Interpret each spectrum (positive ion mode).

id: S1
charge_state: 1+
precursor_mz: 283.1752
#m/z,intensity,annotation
89.0598,100,C4H9O2+
133.0862,51,C6H13O3+
78.0418,14,
254.1634,7,
269.7910,7,
283.1746,6,C12H27O7+ (precursor)
218.7545,6,
177.1131,6,C8H17O4+
265.1413,6,
196.0406,6,
67.8999,6,
111.0175,6,
51.9858,5,
END
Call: Likely Hexaethylene glycol, OCCOCCOCCOCCOCCOCCO or a close isomer (C12H26O7, [M+H]+). Likely class: Organooxygen compounds. Elutes at 90 s.
Ranked candidates for C12H26O7 [M+H]+: 39% Hexaethylene glycol, OCCOCCOCCOCCOCCOCCO; 61% something else

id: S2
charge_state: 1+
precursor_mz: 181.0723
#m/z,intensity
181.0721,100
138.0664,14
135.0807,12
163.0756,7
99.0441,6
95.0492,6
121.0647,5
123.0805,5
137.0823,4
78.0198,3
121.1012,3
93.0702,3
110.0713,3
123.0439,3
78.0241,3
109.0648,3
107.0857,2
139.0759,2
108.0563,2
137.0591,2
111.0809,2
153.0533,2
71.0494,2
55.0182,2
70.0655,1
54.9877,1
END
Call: Ion C7H9N4O2+, likely [M+H]+ of C7H8N4O2; structure open. Elutes at 33 s.

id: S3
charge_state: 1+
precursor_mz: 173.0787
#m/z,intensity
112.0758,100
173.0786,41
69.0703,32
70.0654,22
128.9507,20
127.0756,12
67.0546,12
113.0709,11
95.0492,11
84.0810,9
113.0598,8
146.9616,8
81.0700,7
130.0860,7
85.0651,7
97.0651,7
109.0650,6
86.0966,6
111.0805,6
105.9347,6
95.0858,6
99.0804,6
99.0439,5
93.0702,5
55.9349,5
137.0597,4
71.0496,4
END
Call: By mass alone: 113.0709 C5H9N2O+, 99.0439 C5H7O2+, 70.0654 C4H8N+. Often a marker: 70.0654 (proline immonium); isomers are possible. No formula scored well. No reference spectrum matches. Elutes at 24 s.

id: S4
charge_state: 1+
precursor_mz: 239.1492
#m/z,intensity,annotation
89.0599,100,C4H9O2+
179.0680,75,
133.0859,39,C6H13O3+
78.0210,9,
177.1119,6,C8H17O4+ (loss of C2H6O2)
111.0891,6,
199.2569,5,
181.0478,5,
67.8877,4,
END
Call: Likely pentaethylene glycol, OCCOCCOCCOCCOCCO (C10H22O6, [M+H]+). Elutes at 34 s.
Ranked candidates for C10H22O6 [M+H]+: 77% pentaethylene glycol, OCCOCCOCCOCCOCCO; 23% something else

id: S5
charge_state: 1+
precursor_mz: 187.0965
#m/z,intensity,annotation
123.0805,100,C8H11O+ (loss of CH2O2 + H2O)
155.0342,36,
95.0856,31,C7H11+ (loss of C2H4O4)
127.0392,29,C6H7O3+ (loss of C3H8O)
151.0757,28,C9H11O2+ (loss of 2 H2O)
81.0701,23,C6H9+
141.0909,19,C8H13O2+ (loss of CH2O2)
169.0860,17,C9H13O3+ (loss of H2O)
78.0404,12,
105.0699,10,C8H9+ (loss of CH6O4)
79.0546,10,C6H7+
109.0648,10,C7H9O+ (loss of C2H6O3)
141.0542,9,C7H9O3+ (loss of C2H6O)
187.0975,7,C9H15O4+ (precursor)
127.0756,6,C7H11O2+ (loss of C2H4O2)
151.0867,5,
97.0650,5,C6H9O+ (loss of C3H6O3)
168.7917,4,
100.9581,4,
99.0087,4,C4H3O3+ (loss of C5H12O)
103.0408,4,
END
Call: Ion C9H15O4+, likely [M+H]+ of C9H14O4; structure open. Elutes at 92 s.

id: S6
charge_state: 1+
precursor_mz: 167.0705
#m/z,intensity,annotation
167.0705,100,C9H11O3+ (precursor)
84.9599,23,
109.0649,15,C7H9O+ (loss of C2H2O2)
107.0856,13,
125.0600,13,C7H9O2+ (loss of C2H2O)
121.0650,9,C8H9O+ (loss of CH2O2)
93.0699,8,C7H9+ (loss of C2H2O3)
85.0649,8,C5H9O+ (loss of C4H2O2)
121.0843,7,
149.0599,7,C9H9O2+ (loss of H2O)
149.0961,7,
121.1013,7,
125.0961,6,
123.0442,6,C7H7O2+ (loss of C2H4O)
81.0701,6,C6H9+ (loss of C3H2O3)
97.0649,5,C6H9O+ (loss of C3H2O2)
79.0544,5,C6H7+ (loss of C3H4O3)
95.0492,5,C6H7O+ (loss of C3H4O2)
107.0495,4,C7H7O+ (loss of C2H4O2)
111.0807,4,C7H11O+ (loss of C2O2)
131.0855,4,
78.0203,3,
102.9701,3,
91.0543,3,C7H7+ (loss of C2H4O3)
123.0803,3,C8H11O+ (loss of CO2)
95.0858,3,C7H11+ (loss of C2O3)
105.0699,3,C8H9+ (loss of CH2O3)
139.0760,3,C8H11O2+ (loss of CO)
55.0184,2,C3H3O+
152.0461,2,
139.1227,2,
125.0677,2,
106.0415,2,
78.0244,2,
139.1124,2,
END
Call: The ion is C9H11O3+. Possibly formed in the source. Elutes at 37 s.

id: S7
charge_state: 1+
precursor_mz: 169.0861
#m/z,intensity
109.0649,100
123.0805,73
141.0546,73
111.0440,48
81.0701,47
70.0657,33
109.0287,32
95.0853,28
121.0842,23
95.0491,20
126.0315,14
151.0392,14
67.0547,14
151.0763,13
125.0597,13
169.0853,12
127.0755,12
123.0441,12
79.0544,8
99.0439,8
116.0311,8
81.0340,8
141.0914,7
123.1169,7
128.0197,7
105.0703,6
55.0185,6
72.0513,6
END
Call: Neutral losses: C2H4 to 141.0546, CH2O2 to 123.0805, C2H4O2 to 109.0649, C2H2O3 to 95.0853. By mass alone: 141.0914 C8H13O2+, 141.0546 C7H9O3+, 127.0755 C7H11O2+, 125.0597 C7H9O2+, 123.0805 C8H11O+, 123.0441 C7H7O2+, 111.0440 C6H7O2+, 109.0649 C7H9O+, 109.0287 C6H5O2+, 105.0703 C8H9+, 99.0439 C5H7O2+, 95.0853 C7H11+, 95.0491 C6H7O+, 81.0701 C6H9+, 81.0340 C5H5O+, 79.0544 C6H7+, 67.0547 C5H7+. No formula scored well. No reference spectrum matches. Elutes at 28 s.

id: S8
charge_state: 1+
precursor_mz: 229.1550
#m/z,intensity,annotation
183.1130,100,C9H15N2O2+ (loss of C2H6O)
84.0446,78,C4H6NO+
72.0812,77,C4H10N+
118.0864,60,C5H12NO2+
70.0655,34,C4H8N+
167.0707,29,
169.0861,15,C9H13O3+ (loss of C2H8N2)
138.0914,11,C8H12NO+ (loss of C3H9NO2)
151.0754,9,C9H11O2+ (loss of C2H10N2O)
155.1185,8,C8H15N2O+ (loss of C3H6O2)
116.0708,8,C5H10NO2+
229.1551,7,C11H21N2O3+ (precursor)
86.0967,7,C5H12N+
78.0185,5,CH4NO3+
END
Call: Ion C11H21N2O3+, likely [M+H]+ of C11H20N2O3; structure open. Likely class: Carboxylic acids and derivatives. Elutes at 44 s.

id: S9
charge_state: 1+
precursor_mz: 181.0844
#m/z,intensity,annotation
124.0507,100,
181.0851,75,C10H13O3+ (precursor)
93.0701,24,C7H9+ (loss of C3H4O3)
135.0808,23,C9H11O+ (loss of CH2O2)
142.0611,22,
163.0754,22,C10H11O2+ (loss of H2O)
123.0438,17,C7H7O2+ (loss of C3H6O)
95.0490,16,C6H7O+ (loss of C4H6O2)
121.0647,13,C8H9O+ (loss of C2H4O2)
99.0439,13,C5H7O2+ (loss of C5H6O)
78.0340,11,
123.0803,11,C8H11O+ (loss of C2H2O2)
121.1014,10,
107.0856,9,C8H11+ (loss of C2H2O3)
91.0540,6,C7H7+ (loss of C3H6O3)
127.8712,6,
97.0647,5,C6H9O+ (loss of C4H4O2)
71.0497,5,C4H7O+
121.1270,4,
END
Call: Best ion formula, uncertain: C10H13O3+. Elutes at 63 s.

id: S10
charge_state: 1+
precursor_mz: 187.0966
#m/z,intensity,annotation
141.0912,100,C8H13O2+ (loss of CH2O2)
126.0913,81,
81.0701,73,C6H9+
123.0806,54,C8H11O+ (loss of CH2O2 + H2O)
99.0805,51,C6H11O+ (loss of C3H4O3)
109.0649,50,C7H9O+ (loss of C2H6O3)
127.0756,46,C7H11O2+ (loss of C2H4O2)
169.0862,29,C9H13O3+ (loss of H2O)
95.0858,28,C7H11+ (loss of C2H4O4)
98.0968,18,
97.0649,18,C6H9O+ (loss of C3H6O3)
78.0163,16,
83.0857,14,C6H11+
151.0755,12,C9H11O2+ (loss of 2 H2O)
79.0544,11,C6H7+
144.1021,7,
107.0861,7,C8H11+ (loss of CH4O4)
176.8815,7,
111.0441,6,C6H7O2+ (loss of C3H8O2)
82.0656,6,
163.9417,6,
END
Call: Ion C9H15O4+, likely [M+H]+ of C9H14O4; structure open. A better scan would help confirm this. Elutes at 41 s.

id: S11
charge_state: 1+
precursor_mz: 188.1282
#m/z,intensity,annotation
74.0240,100,C2H4NO2+
115.1119,42,C7H15O+ (loss of C2H3NO2)
142.1227,32,C8H16NO+ (loss of CH2O2)
99.0806,21,C6H11O+ (loss of C3H7NO2)
71.0858,15,C5H11+
97.1012,13,C7H13+ (loss of C2H5NO3)
78.0477,11,
78.0438,10,
129.0910,8,C7H13O2+ (loss of C2H5NO)
55.0547,7,C4H7+
91.8916,7,
124.0833,6,
170.0594,6,
74.9594,6,
107.0847,6,C8H11+ (loss of CH7NO3)
END
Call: Tentatively 2-amino-4-oxononanoic acid, CCCCCC(=O)CC(N)C(=O)O (C9H17NO3, [M+H]+). Likely class: Carboxylic acids and derivatives. Elutes at 93 s.
Ranked candidates for C9H17NO3 [M+H]+: 68% 2-amino-4-oxononanoic acid, CCCCCC(=O)CC(N)C(=O)O; 32% something else

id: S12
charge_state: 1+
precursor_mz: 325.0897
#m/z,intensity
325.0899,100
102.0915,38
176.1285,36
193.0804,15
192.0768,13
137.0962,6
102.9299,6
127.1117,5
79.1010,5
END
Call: The ion is C13H18NaO8+. Another ion of the same compound would help confirm this. Elutes at 28 s.

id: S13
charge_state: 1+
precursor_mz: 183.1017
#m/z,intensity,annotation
123.0442,100,C7H7O2+ (loss of C3H8O)
95.0493,97,C6H7O+ (loss of C4H8O2)
123.0806,58,C8H11O+ (loss of C2H4O2)
113.9639,51,
125.0598,34,C7H9O2+ (loss of C3H6O)
155.0701,34,C8H11O3+ (loss of C2H4)
95.0856,30,C7H11+ (loss of C3H4O3)
165.0912,29,C10H13O2+ (loss of H2O)
137.0961,28,C9H13O+ (loss of CH2O2)
93.0701,21,C7H9+ (loss of C3H6O3)
147.0807,19,C10H11O+ (loss of 2 H2O)
99.0443,17,C5H7O2+ (loss of C5H8O)
119.0858,17,C9H11+ (loss of CH2O2 + H2O)
97.0650,17,C6H9O+ (loss of C4H6O2)
140.0470,15,C7H8O3+•
133.0284,14,
141.9590,14,
137.0593,13,C8H9O2+ (loss of C2H6O)
109.0650,13,C7H9O+ (loss of C3H6O2)
159.9698,12,
131.9741,12,
109.1013,11,C8H13+ (loss of C2H2O3)
105.0702,11,C8H9+ (loss of C2H6O3)
137.0795,10,
71.0495,10,C4H7O+
111.0805,10,C7H11O+ (loss of C3H4O2)
121.1011,9,C9H13+ (loss of CH2O3)
183.1003,9,C10H15O3+ (precursor)
81.0700,9,C6H9+
72.9375,8,
67.0547,7,C5H7+
69.0339,7,C4H5O+
83.0492,7,C5H7O+
165.1031,6,
139.0753,6,C8H11O2+ (loss of C2H4O)
127.0758,6,C7H11O2+ (loss of C3H4O)
END
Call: Ion C10H15O3+, likely [M+H]+ of C10H14O3; structure open. A better scan would help confirm this. Elutes at 26 s.

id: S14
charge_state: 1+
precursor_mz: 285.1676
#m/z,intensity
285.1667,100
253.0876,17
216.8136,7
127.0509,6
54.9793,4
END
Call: Best ion formula, uncertain: C13H26NaO5+. A better scan would help confirm this. Elutes at 55 s.

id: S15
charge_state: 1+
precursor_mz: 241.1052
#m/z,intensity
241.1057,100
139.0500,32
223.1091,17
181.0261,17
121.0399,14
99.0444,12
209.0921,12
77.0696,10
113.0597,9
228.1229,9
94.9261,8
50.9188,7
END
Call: By mass alone: 113.0597 C6H9O2+, 99.0444 C5H7O2+. No formula scored well. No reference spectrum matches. Elutes at 25 s.

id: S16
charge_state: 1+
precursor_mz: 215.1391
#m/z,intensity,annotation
70.0655,100,C4H8N+
215.1400,22,C10H19N2O3+ (precursor)
116.0710,14,C5H10NO2+ (loss of C5H9NO)
72.0810,11,C4H10N+
154.0862,9,C8H12NO2+ (loss of C2H7NO)
78.0151,8,
95.0856,6,C7H11+
123.0802,6,C8H11O+ (loss of C2H8N2O2)
95.0493,5,C6H7O+
151.0753,5,C9H11O2+ (loss of CH8N2O)
97.0647,4,C6H9O+
172.0970,4,C8H14NO3+ (loss of C2H5N)
94.0653,4,C6H8N+
END
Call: Ion C10H19N2O3+, likely [M+H]+ of C10H18N2O3; structure open. Likely class: Carboxylic acids and derivatives. Elutes at 24 s.
Ranked candidates for C10H18N2O3 [M+H]+: 11% H-Pro-Val-OH, CC(C)C(NC(=O)C1CCCN1)C(=O)O; 89% something else

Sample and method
Species: Homo sapiens
Instrument: Q Exactive
Material: skin swab
Title: Pharm vs Control Skin study
Accession: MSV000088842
